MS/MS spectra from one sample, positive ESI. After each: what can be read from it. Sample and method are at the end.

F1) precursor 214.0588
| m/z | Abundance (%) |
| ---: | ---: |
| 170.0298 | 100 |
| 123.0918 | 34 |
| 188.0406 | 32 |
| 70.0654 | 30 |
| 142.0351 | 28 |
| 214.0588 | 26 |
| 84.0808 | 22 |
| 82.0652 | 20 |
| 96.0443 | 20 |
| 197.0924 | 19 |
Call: Ion formula probably C6H13KN3O3+. This scan alone may not settle the call. Eluted at 0.3 min.

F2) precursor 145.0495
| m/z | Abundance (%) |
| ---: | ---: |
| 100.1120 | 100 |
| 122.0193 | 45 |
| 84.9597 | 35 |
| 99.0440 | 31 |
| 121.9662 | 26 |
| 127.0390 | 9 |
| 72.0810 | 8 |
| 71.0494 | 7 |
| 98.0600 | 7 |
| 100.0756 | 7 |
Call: Ion formula C6H9O4+; adduct and structure open. Much of the strong signal is not assigned to this ion. Eluted at 0.1 min.

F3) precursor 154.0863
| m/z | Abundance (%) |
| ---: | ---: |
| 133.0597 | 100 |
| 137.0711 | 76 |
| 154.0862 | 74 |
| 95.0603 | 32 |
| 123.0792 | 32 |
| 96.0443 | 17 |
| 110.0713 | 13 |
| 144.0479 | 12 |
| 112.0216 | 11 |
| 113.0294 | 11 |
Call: Ion formula probably C8H12NO2+. Much of the strong signal is not assigned to this ion. Eluted at 0.3 min.

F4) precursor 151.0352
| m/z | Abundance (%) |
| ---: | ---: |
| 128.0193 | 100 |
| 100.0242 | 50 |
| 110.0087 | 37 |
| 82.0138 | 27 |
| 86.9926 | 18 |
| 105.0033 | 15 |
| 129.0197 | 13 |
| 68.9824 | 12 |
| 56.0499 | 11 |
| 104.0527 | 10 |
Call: Reads as magnesium adduct ion (MgC5H7N2O2+). Eluted at 0.3 min.

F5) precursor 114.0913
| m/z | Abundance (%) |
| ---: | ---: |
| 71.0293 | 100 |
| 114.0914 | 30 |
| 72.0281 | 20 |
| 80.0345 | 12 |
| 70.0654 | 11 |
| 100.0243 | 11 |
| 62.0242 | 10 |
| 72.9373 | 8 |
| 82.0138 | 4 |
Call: C6H12NO+; most likely C6H11NO as [M+H]+. No structure assigned. Much of the strong signal is not assigned to this ion. Eluted at 0.2 min.

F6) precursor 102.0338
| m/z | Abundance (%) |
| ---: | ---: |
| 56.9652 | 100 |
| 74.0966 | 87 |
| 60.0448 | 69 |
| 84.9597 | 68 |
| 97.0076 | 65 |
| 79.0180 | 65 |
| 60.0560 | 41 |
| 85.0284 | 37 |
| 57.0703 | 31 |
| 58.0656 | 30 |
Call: No confident match or formula. Eluted at 0.1 min.

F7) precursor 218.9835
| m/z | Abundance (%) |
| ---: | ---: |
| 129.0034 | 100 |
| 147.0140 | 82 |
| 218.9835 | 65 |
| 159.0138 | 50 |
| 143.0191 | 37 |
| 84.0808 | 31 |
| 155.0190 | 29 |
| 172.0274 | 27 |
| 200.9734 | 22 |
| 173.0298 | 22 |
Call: Ion formula probably C7H4N2NaO3S+. This spectrum alone may not be enough to confirm it. Much of the strong signal is not assigned to this ion. Eluted at 0.2 min.

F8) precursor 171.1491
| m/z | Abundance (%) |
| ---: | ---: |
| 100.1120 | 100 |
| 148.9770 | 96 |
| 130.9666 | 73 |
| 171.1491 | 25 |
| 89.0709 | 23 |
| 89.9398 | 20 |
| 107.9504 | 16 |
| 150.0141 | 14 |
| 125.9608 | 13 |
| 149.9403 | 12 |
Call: C9H19N2O+; most likely C9H18N2O as [M+H]+. No structure assigned. Much of the strong signal is not assigned to this ion. Eluted at 0.2 min.

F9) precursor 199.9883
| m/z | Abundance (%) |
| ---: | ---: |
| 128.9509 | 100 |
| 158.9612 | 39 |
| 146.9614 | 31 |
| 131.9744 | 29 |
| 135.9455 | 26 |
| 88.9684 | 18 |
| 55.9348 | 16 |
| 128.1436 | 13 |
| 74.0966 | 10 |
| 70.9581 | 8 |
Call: Likely inorganic or metal-containing ion. Eluted at 0.1 min.

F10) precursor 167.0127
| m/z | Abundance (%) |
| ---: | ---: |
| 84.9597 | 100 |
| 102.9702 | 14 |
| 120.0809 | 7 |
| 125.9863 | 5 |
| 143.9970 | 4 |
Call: Likely inorganic or metal-containing ion. Eluted at 0.1 min.

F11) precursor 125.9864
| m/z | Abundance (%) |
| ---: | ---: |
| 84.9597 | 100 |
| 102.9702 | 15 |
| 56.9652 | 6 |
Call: Reads as calcium adduct ion (CaC3H4NO2+). Eluted at 0.1 min.

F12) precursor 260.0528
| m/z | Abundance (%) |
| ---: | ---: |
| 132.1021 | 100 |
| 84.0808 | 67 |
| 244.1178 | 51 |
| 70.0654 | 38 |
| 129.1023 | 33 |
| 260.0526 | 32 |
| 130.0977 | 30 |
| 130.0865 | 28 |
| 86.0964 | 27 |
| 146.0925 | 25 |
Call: Ion formula probably C6H15NO8P+. This spectrum alone may not be enough to confirm it. Eluted at 0.3 min.
Peaks: 260.0526: precursor | 130.0865: C6H12NO2+ (H3O6P lost) | 86.0964: C5H12N+ (CH3O8P lost) | 84.0808: C5H10N+ (CH5O8P lost) | 70.0654: C4H8N+ (C2H7O8P lost)
Possible structures for C6H14NO8P [M+H]+ (probability): 46% glycero-3-phosphoserine, NC(COP(=O)(O)OCC(O)CO)C(=O)O | 54% other

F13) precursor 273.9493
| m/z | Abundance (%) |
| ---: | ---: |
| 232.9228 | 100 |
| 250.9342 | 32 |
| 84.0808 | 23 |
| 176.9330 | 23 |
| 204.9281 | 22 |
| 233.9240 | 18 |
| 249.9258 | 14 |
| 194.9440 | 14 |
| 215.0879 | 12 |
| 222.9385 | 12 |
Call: Likely inorganic or metal-containing ion. Eluted at 0.2 min.

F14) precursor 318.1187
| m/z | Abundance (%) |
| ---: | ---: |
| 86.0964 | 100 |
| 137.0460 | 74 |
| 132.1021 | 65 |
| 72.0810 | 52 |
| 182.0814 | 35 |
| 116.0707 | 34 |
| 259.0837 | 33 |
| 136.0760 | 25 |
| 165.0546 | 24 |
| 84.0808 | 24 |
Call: Fragments with one fitting formula: 137.0460 C5H5N4O+, 136.0760 C8H10NO+, 132.1021 C6H14NO2+, 116.0707 C5H10NO2+, 86.0964 C5H12N+, 84.0808 C5H10N+, 72.0810 C4H10N+. Eluted at 0.4 min.

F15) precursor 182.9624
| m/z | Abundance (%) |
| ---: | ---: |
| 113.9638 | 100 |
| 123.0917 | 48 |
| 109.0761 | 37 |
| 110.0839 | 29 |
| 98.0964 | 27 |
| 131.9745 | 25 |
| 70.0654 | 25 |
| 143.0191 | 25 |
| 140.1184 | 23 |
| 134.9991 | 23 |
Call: Likely inorganic or metal-containing ion. This scan alone may not settle the call. Eluted at 0.2 min.

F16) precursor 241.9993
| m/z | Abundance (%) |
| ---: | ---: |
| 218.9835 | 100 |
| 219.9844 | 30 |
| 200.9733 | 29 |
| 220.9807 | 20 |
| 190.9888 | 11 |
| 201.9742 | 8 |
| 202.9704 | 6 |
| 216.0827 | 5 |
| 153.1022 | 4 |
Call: Likely inorganic or metal-containing ion. Eluted at 0.2 min.

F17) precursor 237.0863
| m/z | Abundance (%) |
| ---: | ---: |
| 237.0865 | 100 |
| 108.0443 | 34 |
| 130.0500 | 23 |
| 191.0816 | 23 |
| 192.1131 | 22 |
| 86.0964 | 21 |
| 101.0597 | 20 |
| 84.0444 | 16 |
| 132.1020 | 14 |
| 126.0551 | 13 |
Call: Ion formula probably C11H13N2O4+. Eluted at 0.3 min.
Peaks: 237.0865: precursor | 191.0816: C10H11N2O2+ (CH2O2 lost) | 130.0500: C5H8NO3+ (C6H5NO lost) | 126.0551: C6H8NO2+ (C5H5NO2 lost) | 108.0443: C6H6NO+ (C5H7NO3 lost) | 101.0597: C5H9O2+ (C6H4N2O2 lost) | 84.0444: C4H6NO+ (C7H7NO3 lost)

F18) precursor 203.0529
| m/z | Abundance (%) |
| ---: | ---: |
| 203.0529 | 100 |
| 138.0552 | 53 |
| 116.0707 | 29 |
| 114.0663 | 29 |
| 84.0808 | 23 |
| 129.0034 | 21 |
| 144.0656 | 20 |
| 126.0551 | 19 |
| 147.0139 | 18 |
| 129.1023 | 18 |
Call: Fragments with one fitting formula: 138.0552 C7H8NO2+, 126.0551 C6H8NO2+. Eluted at 0.3 min.

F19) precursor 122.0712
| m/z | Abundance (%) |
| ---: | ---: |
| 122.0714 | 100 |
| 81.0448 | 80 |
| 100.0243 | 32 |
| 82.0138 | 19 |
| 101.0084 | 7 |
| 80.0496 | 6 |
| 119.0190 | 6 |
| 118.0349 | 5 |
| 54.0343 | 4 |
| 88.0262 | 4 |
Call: Ion formula C6H8N3+; adduct and structure open. This scan alone may not settle the call. Eluted at 0.2 min.
Peaks: 122.0714: precursor | 81.0448: C4H5N2+ (C2H3N lost) | 80.0496: C5H6N+ (CH2N2 lost) | 54.0343: C3H4N+ (C3H4N2 lost)

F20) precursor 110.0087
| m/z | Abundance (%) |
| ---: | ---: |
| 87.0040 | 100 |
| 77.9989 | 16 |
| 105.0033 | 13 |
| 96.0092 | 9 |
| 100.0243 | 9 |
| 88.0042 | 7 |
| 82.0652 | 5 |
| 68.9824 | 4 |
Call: Reads as magnesium adduct ion (MgC3H4NO2+). Eluted at 0.1 min.

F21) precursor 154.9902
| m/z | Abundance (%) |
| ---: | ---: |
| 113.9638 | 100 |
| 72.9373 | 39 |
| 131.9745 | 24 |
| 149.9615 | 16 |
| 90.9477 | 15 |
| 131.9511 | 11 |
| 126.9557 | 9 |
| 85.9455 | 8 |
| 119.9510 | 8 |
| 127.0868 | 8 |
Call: Likely inorganic or metal-containing ion. Eluted at 0.1 min.

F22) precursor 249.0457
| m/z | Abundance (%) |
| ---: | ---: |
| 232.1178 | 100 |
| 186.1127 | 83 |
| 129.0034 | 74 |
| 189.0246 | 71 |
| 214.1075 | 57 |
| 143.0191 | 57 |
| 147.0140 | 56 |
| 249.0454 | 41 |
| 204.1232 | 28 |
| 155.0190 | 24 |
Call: Precursor loses C2H4O2 to 189.0246. Eluted at 0.3 min.

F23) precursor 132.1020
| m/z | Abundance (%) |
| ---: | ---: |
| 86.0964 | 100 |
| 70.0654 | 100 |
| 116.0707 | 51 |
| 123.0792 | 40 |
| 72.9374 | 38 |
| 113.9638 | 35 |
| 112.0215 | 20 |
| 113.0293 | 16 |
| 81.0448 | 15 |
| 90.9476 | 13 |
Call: C6H14NO2+; most likely C6H13NO2 as [M+H]+. No structure assigned. This scan alone may not settle the call. Eluted at 0.2 min.
Peaks: 116.0707: C5H10NO2+ (CH4 lost) | 86.0964: C5H12N+ (CH2O2 lost) | 70.0654: C4H8N+ (C2H6O2 lost)

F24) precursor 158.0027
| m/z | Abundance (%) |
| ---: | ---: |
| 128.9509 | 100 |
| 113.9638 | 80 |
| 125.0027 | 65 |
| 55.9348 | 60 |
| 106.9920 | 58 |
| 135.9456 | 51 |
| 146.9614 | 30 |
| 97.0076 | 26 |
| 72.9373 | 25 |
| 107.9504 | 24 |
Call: Likely inorganic or metal-containing ion. Eluted at 0.1 min.

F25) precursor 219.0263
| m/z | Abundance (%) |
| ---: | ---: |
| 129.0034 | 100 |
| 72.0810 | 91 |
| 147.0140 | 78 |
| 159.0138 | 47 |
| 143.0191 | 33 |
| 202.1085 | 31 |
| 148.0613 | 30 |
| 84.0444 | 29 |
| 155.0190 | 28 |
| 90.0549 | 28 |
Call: Fragments with one fitting formula: 90.0549 C3H8NO2+, 84.0444 C4H6NO+. Eluted at 0.3 min.

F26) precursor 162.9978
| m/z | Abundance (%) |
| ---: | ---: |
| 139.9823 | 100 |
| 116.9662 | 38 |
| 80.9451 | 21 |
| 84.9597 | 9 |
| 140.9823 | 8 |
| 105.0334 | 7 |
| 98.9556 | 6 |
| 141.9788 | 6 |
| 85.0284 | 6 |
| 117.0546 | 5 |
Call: Likely inorganic or metal-containing ion. Eluted at 0.1 min.

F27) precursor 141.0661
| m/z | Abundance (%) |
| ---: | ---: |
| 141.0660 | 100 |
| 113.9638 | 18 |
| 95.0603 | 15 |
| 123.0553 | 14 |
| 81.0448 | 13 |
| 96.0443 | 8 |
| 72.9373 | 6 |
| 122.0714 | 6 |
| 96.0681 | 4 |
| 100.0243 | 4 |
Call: C6H9N2O2+; most likely C6H8N2O2 as [M+H]+. No structure assigned. Eluted at 0.3 min.
Peaks: 141.0660: precursor | 123.0553: C6H7N2O+ (H2O lost) | 96.0443: C5H6NO+ (CH3NO lost) | 95.0603: C5H7N2+ (CH2O2 lost) | 81.0448: C4H5N2+ (C2H4O2 lost)

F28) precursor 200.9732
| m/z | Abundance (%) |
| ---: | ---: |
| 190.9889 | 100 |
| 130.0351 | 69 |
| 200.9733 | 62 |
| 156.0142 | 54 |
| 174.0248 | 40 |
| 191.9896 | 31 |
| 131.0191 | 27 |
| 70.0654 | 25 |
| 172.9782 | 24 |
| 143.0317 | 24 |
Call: Reads as calcium adduct ion (CaC8H3NO3+). This scan alone may not settle the call. Eluted at 0.2 min.

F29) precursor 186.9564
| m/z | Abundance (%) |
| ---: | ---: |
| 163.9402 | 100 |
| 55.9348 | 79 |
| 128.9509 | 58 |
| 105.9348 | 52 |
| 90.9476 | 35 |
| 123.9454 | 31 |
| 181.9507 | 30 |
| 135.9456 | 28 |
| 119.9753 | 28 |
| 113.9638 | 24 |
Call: Likely inorganic or metal-containing ion. Eluted at 0.1 min.

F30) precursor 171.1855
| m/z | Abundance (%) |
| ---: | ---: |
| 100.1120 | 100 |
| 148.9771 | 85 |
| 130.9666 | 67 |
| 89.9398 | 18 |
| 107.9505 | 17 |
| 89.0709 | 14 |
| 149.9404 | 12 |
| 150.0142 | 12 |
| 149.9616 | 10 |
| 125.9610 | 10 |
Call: Ion formula C10H23N2+; adduct and structure open. This scan alone may not settle the call. Much of the strong signal is not assigned to this ion. Eluted at 0.1 min.
